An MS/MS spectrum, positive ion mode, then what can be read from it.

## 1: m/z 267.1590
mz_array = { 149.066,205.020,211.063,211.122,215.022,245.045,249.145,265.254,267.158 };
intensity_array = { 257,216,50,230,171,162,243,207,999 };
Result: Ion formula probably C15H23O4+. This scan alone may not settle the call. RT = 2.2 min

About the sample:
Mass spectrometer: maXis
Run type: blank
Method: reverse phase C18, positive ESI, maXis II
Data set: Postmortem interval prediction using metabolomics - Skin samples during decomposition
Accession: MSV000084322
